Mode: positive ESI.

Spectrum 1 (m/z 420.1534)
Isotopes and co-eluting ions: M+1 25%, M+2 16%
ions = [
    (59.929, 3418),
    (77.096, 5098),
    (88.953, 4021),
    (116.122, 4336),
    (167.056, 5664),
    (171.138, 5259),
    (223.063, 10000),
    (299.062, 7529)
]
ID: Likely siloxane background ion. Elutes at 73 s.

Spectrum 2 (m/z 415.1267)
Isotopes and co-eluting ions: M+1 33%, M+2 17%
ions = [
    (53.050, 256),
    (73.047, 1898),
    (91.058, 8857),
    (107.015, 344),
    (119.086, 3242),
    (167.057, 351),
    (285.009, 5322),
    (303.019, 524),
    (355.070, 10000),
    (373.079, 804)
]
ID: Likely siloxane background ion. Elutes at 72 s.

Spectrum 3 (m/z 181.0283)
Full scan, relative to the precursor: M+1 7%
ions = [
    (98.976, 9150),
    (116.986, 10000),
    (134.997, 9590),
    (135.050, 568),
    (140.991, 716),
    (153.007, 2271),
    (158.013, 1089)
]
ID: Likely calcium adduct ion: CaC6H9N2O2+. Elutes at 84 s.

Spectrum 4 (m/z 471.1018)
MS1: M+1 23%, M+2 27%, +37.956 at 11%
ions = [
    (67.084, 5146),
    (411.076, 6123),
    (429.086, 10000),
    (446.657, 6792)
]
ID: Likely siloxane background ion. This scan alone may not settle the call. Elutes at 77 s.

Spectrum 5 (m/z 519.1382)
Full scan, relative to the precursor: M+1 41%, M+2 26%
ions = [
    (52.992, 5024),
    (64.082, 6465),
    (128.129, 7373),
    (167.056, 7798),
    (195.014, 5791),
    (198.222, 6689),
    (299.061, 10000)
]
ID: Likely siloxane background ion. This scan alone may not settle the call. Elutes at 77 s.

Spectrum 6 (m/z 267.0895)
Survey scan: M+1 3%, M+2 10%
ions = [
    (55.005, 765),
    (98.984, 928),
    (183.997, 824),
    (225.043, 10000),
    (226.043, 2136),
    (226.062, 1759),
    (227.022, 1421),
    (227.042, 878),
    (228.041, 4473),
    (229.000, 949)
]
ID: Likely siloxane background ion. Elutes at 77 s.

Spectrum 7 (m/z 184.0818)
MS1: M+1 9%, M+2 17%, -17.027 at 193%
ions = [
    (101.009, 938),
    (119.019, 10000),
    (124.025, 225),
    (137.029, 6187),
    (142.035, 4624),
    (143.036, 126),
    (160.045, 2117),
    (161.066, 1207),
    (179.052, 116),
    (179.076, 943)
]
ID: Likely magnesium adduct ion: MgC7H14NO3+. Elutes at 72 s.

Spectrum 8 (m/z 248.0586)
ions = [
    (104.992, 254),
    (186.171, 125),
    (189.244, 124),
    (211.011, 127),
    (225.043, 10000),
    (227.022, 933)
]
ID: Likely siloxane background ion. Elutes at 74 s.

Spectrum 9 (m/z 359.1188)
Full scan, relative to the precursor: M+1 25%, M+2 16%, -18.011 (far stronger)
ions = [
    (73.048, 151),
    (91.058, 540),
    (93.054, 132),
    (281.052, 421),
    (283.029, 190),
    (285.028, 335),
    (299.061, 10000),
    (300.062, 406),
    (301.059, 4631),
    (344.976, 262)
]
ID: Likely siloxane background ion. Elutes at 73 s.

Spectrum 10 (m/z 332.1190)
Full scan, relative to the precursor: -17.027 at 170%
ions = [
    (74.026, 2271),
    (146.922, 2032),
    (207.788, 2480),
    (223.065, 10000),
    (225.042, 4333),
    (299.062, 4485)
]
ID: Likely siloxane background ion. Elutes at 73 s.

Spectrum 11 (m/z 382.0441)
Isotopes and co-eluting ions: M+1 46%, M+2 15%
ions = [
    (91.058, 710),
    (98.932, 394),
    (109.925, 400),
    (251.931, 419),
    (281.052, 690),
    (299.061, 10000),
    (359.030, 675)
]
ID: Likely siloxane background ion. Elutes at 76 s.

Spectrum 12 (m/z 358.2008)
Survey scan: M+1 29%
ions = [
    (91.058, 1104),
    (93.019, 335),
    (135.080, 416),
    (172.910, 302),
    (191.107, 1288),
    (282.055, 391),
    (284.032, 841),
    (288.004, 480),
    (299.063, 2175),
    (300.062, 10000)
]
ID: Tentative composition C21H28NO4+. Much of the strong signal is not assigned to this ion. Elutes at 77 s.

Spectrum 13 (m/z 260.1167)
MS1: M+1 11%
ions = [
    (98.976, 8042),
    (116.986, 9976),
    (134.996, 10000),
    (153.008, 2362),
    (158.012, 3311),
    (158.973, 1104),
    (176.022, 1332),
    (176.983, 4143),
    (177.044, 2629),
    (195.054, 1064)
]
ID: Likely calcium adduct ion: CaC10H22NO4+. Elutes at 78 s.

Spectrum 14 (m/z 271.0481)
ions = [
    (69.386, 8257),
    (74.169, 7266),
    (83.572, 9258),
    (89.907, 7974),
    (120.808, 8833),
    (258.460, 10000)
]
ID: Tentative composition C11H12ClN2O4+. This ion alone may not settle the call. Much of the strong signal is not assigned to this ion. Elutes at 82 s.

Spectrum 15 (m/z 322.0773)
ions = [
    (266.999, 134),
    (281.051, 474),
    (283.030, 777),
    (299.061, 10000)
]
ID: Likely siloxane background ion. Elutes at 73 s.

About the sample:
Sample origin: Homo sapiens
Acquired on: Thermo Scientific Q Exactive Orbitrap
Study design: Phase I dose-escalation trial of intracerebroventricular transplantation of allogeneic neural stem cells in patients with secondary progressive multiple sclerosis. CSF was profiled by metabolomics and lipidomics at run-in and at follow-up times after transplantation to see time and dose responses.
This injection: treatment: intracerebroventricular transplantation of allogeneic neural stem cells; time: 6 months after transplantation; method: lipidomics positive mode; clinical group: secondary progressive multiple sclerosis; material: cerebrospinal fluid
Title: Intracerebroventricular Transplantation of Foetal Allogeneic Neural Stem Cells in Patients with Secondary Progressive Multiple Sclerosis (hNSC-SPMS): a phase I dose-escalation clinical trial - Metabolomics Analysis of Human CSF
